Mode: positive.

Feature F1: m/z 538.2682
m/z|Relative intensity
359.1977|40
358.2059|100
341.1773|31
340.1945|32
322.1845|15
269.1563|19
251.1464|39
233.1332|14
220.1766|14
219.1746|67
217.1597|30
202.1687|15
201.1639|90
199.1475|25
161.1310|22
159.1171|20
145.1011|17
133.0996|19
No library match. Formula: undetermined. Low-mass fragments fit 159.1171 C12H15+, 145.1011 C11H13+. Retention time: 3.2 min.

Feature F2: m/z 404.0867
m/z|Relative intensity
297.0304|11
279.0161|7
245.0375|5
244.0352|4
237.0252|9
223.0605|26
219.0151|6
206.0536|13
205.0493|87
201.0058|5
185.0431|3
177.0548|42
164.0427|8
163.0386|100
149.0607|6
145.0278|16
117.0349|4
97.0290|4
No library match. Formula: undetermined. Retention time: 2.6 min.

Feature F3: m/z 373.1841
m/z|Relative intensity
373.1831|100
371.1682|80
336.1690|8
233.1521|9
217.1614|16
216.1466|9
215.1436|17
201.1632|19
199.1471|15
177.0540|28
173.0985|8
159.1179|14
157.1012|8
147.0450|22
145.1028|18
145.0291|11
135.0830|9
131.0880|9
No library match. Formula: undetermined. Low-mass fragments fit 157.1012 C12H13+. Retention time: 3.0 min.

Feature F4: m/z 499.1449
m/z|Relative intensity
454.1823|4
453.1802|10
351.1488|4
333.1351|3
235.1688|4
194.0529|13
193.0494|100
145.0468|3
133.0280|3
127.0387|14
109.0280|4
[M+H]+ of C22H26O13; a weak lead is COc1cc(OC2OC(COC(=O)c3cc(O)c(O)c(O)c3)C(O)C(O)C2O)cc(OC)c1OC or something close to it. Likely class: Organooxygen compounds. This scan alone may not settle the call. Retention time: 3.7 min.
Chance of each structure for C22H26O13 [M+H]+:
- COc1cc(OC2OC(COC(=O)c3cc(O)c(O)c(O)c3)C(O)C(O)C2O)cc(OC)c1OC 0.39
- COc1cc(OC)c(OC2OC(COC(=O)c3cc(O)c(O)c(O)c3)C(O)C(O)C2O)c(OC)c1 0.03
- something else 0.58
Annotated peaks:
- 193.0494 C10H9O4+
- 127.0387 C6H7O3+

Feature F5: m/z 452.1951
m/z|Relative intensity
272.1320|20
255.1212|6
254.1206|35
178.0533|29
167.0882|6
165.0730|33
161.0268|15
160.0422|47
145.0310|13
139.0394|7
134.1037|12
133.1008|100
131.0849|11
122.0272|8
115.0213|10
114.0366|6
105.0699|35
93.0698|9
Ion formula probably C19H34NO9S+. Retention time: 3.1 min.
Annotated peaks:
- 272.1320 C13H22NO3S+ (C6H12O6 lost)
- 254.1206 C13H20NO2S+ (C6H14O7 lost)
- 178.0533 C6H12NO3S+
- 167.0882 C10H15S+
- 165.0730 C10H13S+
- 161.0268 C6H9O3S+
- 160.0422 C6H10NO2S+
- 145.0310 C6H9O2S+
- 139.0394 C7H7O3+
- 133.1008 C10H13+
- 131.0849 C10H11+
- 122.0272 C3H8NO2S+
- 115.0213 C5H7OS+
- 114.0366 C5H8NS+
- 105.0699 C8H9+
- 93.0698 C7H9+

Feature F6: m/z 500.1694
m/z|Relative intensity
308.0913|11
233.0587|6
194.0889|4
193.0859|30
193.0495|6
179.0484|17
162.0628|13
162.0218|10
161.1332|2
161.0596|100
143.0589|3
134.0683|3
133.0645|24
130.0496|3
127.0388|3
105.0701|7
[M+H]+ of C21H29N3O9S; a weak lead is S-sinapylglutathione, COc1cc(C=CCSCC(NC(=O)CCC(N)C(=O)O)C(=O)NCC(=O)O)cc(OC)c1O or something close to it. Likely class: Carboxylic acids and derivatives. Retention time: 3.6 min.
Chance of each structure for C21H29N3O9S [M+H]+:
- S-sinapylglutathione, COc1cc(C=CCSCC(NC(=O)CCC(N)C(=O)O)C(=O)NCC(=O)O)cc(OC)c1O 0.43
- sinapyl-glutathione, COc1cc(C=CCNC(CCC(=O)NC(CS)C(=O)NCC(=O)O)C(=O)O)cc(OC)c1O 0.06
- something else 0.51
Annotated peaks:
- 193.0859 C11H13O3+
- 193.0495 C10H9O4+
- 162.0218 C5H8NO3S+
- 161.0596 C10H9O2+
- 133.0645 C9H9O+
- 105.0701 C8H9+

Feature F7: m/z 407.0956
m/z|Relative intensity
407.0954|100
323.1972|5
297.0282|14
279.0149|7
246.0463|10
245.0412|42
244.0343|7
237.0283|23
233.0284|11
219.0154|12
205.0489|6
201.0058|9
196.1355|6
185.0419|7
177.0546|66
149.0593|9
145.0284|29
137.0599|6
C17H20NaO10+; most likely C17H20O10 as [M+Na]+. No structure assigned. This ion alone may not settle the call. Retention time: 2.6 min.
Annotated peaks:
- 407.0954 C17H20NaO10+ precursor
- 245.0412 C11H10NaO5+ (C6H10O5 lost)
- 244.0343 C11H9NaO5+•
- 233.0284 C8H9O8+ (C9H11NaO2 lost)
- 205.0489 C11H9O4+
- 185.0419 C6H10NaO5+
- 177.0546 C10H9O3+
- 149.0593 C9H9O2+
- 145.0284 C9H5O2+
- 137.0599 C8H9O2+

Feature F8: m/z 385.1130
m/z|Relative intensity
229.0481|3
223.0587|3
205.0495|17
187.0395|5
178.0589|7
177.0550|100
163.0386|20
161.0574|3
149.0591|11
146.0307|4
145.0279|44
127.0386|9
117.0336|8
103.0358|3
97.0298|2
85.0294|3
C17H21O10+; most likely C17H20O10 as [M+H]+. No structure assigned. Retention time: 2.7 min.
Chance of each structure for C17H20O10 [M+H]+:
- COC(=O)C=Cc1ccc(OC2OC(C(=O)O)C(O)C(O)C2O)c(OC)c1 (in silico) 0.16
- something else 0.84
Annotated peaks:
- 205.0495 C11H9O4+ (C6H12O6 lost)
- 187.0395 C11H7O3+ (C6H14O7 lost)
- 177.0550 C10H9O3+
- 163.0386 C9H7O3+
- 149.0591 C9H9O2+
- 145.0279 C9H5O2+
- 127.0386 C6H7O3+
- 117.0336 C8H5O+

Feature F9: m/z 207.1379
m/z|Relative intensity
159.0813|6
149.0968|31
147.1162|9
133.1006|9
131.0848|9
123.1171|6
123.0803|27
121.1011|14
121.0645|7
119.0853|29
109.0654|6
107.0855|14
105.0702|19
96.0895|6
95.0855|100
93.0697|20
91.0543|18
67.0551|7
C13H19O2+; most likely C13H18O2 as [M+H]+. No structure assigned. Retention time: 3.2 min.
Chance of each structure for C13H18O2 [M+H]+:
- 4-Oxo-b-ionone, CC(=O)C=CC1=C(C)C(=O)CCC1(C)C 0.06
- 3,5,5-trimethyl-4-[(E)-3-oxobut-1-enyl]cyclohex-3-en-1-one, CC(=O)C=CC1=C(C)CC(=O)CC1(C)C 0.04
- something else 0.90
Annotated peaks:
- 149.0968 C10H13O+ (C3H6O lost)
- 147.1162 C11H15+ (C2H4O2 lost)
- 133.1006 C10H13+ (C3H6O2 lost)
- 131.0848 C10H11+ (C3H8O2 lost)
- 123.1171 C9H15+ (C4H4O2 lost)
- 123.0803 C8H11O+ (C5H8O lost)
- 121.1011 C9H13+ (C4H6O2 lost)
- 121.0645 C8H9O+ (C5H10O lost)
- 119.0853 C9H11+ (C4H8O2 lost)
- 109.0654 C7H9O+ (C6H10O lost)
- 107.0855 C8H11+ (C5H8O2 lost)
- 105.0702 C8H9+ (C5H10O2 lost)
- 95.0855 C7H11+ (C6H8O2 lost)
- 93.0697 C7H9+ (C6H10O2 lost)
- 91.0543 C7H7+ (C6H12O2 lost)
- 67.0551 C5H7+ (C8H12O2 lost)

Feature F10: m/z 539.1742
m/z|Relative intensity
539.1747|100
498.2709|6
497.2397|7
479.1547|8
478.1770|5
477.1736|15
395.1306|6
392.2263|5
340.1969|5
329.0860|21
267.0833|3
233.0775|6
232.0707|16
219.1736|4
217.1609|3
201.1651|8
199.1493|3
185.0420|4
[M+Na]+ of C23H32O13; a weak lead is COc1cc(C=CCO)cc(OC)c1OC1OC(COC(=O)CC(C)(O)CC(=O)O)C(O)C(O)C1O or something close to it. Likely class: Saccharolipids. Retention time: 3.4 min.
Chance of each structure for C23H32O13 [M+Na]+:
- COc1cc(C=CCO)cc(OC)c1OC1OC(COC(=O)CC(C)(O)CC(=O)O)C(O)C(O)C1O 0.51
- something else 0.49
Annotated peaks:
- 539.1747 C23H32NaO13+ precursor
- 479.1547 C23H27O11+ (H5NaO2 lost)
- 477.1736 C22H30NaO10+ (CH2O3 lost)
- 395.1306 C17H24NaO9+ (C6H8O4 lost)
- 329.0860 C14H17O9+
- 267.0833 C11H16NaO6+
- 233.0775 C11H14NaO4+
- 232.0707 C11H13NaO4+•
- 219.1736 C15H23O+
- 185.0420 C6H10NaO5+

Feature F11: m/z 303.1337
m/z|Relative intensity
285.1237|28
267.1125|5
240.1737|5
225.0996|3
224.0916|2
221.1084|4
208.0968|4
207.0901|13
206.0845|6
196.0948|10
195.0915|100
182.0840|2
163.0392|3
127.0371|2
Tentatively Aspergillspin B, OCC(O)C(O)CC(O)c1nccc2c1[nH]c1ccccc12 (C16H18N2O4, [M+H]+). Likely class: Harmala alkaloids. Retention time: 2.8 min.
Chance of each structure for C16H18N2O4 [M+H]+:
- Aspergillspin B, OCC(O)C(O)CC(O)c1nccc2c1[nH]c1ccccc12 0.63
- something else 0.37
Annotated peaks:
- 285.1237 C16H17N2O3+ (H2O lost)
- 267.1125 C16H15N2O2+ (2 H2O lost)
- 208.0968 C11H14NO3+ (C5H5NO lost)
- 195.0915 C13H11N2+ (C3H8O4 lost)

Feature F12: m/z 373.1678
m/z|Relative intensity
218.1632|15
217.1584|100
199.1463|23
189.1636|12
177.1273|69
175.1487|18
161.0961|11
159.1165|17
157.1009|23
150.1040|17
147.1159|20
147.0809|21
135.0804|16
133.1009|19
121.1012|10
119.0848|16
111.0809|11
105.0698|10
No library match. Candidate ion formulas, none certain: C20H26N2O3P+ (score 0.37, explains 81%). Low-mass fragments fit 159.1165 C12H15+, 157.1009 C12H13+, 135.0804 C9H11O+, 133.1009 C10H13+, 121.1012 C9H13+, 111.0809 C7H11O+, 105.0698 C8H9+. Retention time: 3.6 min.

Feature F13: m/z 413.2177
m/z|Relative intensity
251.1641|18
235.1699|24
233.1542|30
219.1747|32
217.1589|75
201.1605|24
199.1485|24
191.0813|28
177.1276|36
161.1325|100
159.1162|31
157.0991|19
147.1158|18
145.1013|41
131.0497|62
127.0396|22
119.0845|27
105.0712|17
Ion formula probably C21H33O8+. Retention time: 3.6 min.
Annotated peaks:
- 251.1641 C15H23O3+ (C6H10O5 lost)
- 235.1699 C15H23O2+ (C6H10O6 lost)
- 233.1542 C15H21O2+ (C6H12O6 lost)
- 219.1747 C15H23O+ (C6H10O7 lost)
- 217.1589 C15H21O+ (C6H12O7 lost)
- 199.1485 C15H19+
- 177.1276 C12H17O+
- 161.1325 C12H17+
- 159.1162 C12H15+
- 147.1158 C11H15+
- 145.1013 C11H13+
- 131.0497 C9H7O+
- 127.0396 C6H7O3+
- 119.0845 C9H11+

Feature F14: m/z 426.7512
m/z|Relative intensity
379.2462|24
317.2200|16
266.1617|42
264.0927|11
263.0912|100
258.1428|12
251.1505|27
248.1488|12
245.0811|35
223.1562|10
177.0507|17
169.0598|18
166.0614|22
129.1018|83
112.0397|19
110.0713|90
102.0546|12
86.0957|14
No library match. Formula: undetermined. Low-mass fragments fit 129.1018 C6H13N2O+, 112.0397 C5H6NO2+, 110.0713 C5H8N3+, 102.0546 C4H8NO2+. Retention time: 3.5 min.

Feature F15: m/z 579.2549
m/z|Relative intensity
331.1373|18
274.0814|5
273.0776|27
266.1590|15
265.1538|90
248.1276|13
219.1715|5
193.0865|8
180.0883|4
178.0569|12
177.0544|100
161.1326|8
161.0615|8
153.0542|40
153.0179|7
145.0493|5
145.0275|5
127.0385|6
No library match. Formula: undetermined. Low-mass fragments fit 161.1326 C12H17+, 153.0542 C8H9O3+, 145.0493 C6H9O4+, 127.0385 C6H7O3+. Retention time: 3.2 min.

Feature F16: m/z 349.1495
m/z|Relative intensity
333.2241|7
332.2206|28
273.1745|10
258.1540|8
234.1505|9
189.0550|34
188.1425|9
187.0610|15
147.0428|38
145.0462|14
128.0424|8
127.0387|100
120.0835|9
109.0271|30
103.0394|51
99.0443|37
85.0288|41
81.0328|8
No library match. Formula: undetermined. Low-mass fragments fit 127.0387 C6H7O3+, 103.0394 C4H7O3+, 99.0443 C5H7O2+, 85.0288 C4H5O2+. Retention time: 3.2 min.

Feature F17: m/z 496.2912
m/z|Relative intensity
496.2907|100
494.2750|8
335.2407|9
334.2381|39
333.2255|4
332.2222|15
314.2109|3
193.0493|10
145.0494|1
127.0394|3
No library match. Formula: undetermined. Mass differences fit C6H10O5 to 334.2381. Low-mass fragments fit 127.0394 C6H7O3+. Retention time: 3.5 min.

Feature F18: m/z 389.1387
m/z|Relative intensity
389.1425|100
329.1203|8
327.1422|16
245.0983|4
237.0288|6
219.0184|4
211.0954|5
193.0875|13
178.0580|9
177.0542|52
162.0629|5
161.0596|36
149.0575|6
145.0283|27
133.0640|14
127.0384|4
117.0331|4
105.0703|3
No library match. Formula: undetermined. Low-mass fragments fit 127.0384 C6H7O3+, 105.0703 C8H9+. Retention time: 2.7 min.

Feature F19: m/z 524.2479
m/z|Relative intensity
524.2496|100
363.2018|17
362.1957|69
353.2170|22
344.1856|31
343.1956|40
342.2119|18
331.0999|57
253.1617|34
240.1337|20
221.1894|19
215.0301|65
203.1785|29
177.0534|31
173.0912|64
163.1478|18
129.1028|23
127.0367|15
Ion formula C26H38NO10+; adduct and structure open. This scan alone may not settle the call. Retention time: 3.0 min.

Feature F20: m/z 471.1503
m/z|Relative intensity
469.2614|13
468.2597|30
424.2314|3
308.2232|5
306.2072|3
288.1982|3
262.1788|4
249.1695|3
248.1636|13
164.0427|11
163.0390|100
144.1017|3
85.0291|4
C21H27O12+; most likely C21H26O12 as [M+H]+. No structure assigned. Retention time: 2.9 min.
Annotated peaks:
- 163.0390 C9H7O3+

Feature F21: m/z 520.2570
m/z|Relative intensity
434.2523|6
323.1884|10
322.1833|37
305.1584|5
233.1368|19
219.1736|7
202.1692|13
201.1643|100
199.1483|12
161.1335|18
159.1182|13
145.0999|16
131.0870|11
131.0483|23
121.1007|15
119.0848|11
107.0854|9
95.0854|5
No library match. Formula: undetermined. Low-mass fragments fit 121.1007 C9H13+, 107.0854 C8H11+. Retention time: 3.2 min.

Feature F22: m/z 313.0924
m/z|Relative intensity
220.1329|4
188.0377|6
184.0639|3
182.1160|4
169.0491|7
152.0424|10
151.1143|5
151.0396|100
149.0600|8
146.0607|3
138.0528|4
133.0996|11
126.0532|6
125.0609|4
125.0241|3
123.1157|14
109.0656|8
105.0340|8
Ion formula probably C14H17O8+. Retention time: 3.5 min.
Annotated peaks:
- 169.0491 C8H9O4+ (C6H8O4 lost)
- 151.0396 C8H7O3+ (C6H10O5 lost)
- 149.0600 C9H9O2+ (C5H8O6 lost)
- 109.0656 C7H9O+
- 105.0340 C7H5O+

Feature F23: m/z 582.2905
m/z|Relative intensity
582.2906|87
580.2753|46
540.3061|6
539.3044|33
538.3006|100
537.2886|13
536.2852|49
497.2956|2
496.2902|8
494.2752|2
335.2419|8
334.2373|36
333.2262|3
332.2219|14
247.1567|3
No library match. Formula: undetermined. Mass differences fit CO2 to 538.3006, CH2O2 to 536.2852. Retention time: 3.6 min.

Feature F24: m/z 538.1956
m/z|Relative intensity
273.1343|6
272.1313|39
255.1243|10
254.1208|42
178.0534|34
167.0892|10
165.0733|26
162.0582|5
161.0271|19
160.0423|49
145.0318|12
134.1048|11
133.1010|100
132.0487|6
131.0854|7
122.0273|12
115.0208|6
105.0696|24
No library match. Formula: undetermined. Low-mass fragments fit 133.1010 C10H13+, 131.0854 C10H11+, 105.0696 C8H9+. Retention time: 3.5 min.

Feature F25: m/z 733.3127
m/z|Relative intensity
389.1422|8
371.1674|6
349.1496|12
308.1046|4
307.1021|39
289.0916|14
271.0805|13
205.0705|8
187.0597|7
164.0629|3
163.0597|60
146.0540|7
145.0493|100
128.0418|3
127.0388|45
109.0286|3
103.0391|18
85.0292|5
Ion formula probably C30H53O20+. Retention time: 2.8 min.
Annotated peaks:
- 349.1496 C15H25O9+
- 307.1021 C12H19O9+
- 289.0916 C12H17O8+
- 271.0805 C12H15O7+
- 205.0705 C8H13O6+
- 187.0597 C8H11O5+
- 163.0597 C6H11O5+
- 145.0493 C6H9O4+
- 127.0388 C6H7O3+
- 103.0391 C4H7O3+
- 85.0292 C4H5O2+

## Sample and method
Source given for the study: food metagenome
Acquired on: maXis
Material: polluted orange inner piece (proximal to pollution on outer skin)
Treatment: raw
Method: dilution 1x
Extract: ethanol
Study: GFOP - Food - Plate16 fruit/veg
Accession: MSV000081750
